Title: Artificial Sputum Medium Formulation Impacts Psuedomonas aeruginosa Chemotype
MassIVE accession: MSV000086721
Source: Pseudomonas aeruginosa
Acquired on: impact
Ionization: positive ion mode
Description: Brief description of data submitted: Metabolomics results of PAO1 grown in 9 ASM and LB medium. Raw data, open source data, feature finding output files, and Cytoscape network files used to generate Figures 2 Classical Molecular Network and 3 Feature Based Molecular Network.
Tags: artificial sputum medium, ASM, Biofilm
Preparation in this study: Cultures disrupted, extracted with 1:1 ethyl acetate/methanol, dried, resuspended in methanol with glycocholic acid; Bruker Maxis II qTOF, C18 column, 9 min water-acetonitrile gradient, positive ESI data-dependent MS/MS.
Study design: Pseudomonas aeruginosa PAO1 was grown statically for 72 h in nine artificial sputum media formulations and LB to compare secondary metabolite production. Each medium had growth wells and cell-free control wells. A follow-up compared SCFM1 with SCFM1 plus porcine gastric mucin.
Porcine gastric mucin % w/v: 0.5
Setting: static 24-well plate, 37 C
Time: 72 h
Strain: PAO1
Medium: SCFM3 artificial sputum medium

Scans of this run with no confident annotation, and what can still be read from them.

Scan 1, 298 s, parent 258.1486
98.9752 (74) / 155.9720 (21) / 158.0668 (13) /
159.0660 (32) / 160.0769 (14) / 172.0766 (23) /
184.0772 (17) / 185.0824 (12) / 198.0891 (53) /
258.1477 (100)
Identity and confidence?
Tentative composition C16H20NO2+. This scan alone may not settle the call. Some main peaks are unassigned, so the spectrum may be mixed.

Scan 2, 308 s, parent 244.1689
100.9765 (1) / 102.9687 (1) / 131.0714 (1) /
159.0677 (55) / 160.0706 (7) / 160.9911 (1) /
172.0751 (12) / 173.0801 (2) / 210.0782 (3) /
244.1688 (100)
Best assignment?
Likely formula C16H21NO ([M+H]+, ion C16H22NO+). This scan alone may not settle the call.
Structure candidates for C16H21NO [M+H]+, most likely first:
HHQ, CCCCCCCc1cc(=O)c2ccccc2[nH]1 (16%)
2-(5-methylhexyl)-1H-quinolin-4-one, CC(C)CCCCc1cc(=O)c2ccccc2[nH]1 (14%)
something else (70%)

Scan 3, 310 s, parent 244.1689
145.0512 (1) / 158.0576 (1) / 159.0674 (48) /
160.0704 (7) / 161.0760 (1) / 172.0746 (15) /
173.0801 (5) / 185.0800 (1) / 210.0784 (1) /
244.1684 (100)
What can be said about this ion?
Likely formula C16H21NO ([M+H]+, ion C16H22NO+). This scan alone may not settle the call.
Structure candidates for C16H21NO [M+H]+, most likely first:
HHQ, CCCCCCCc1cc(=O)c2ccccc2[nH]1 (18%)
2-(5-methylhexyl)-1H-quinolin-4-one, CC(C)CCCCc1cc(=O)c2ccccc2[nH]1 (16%)
something else (66%)
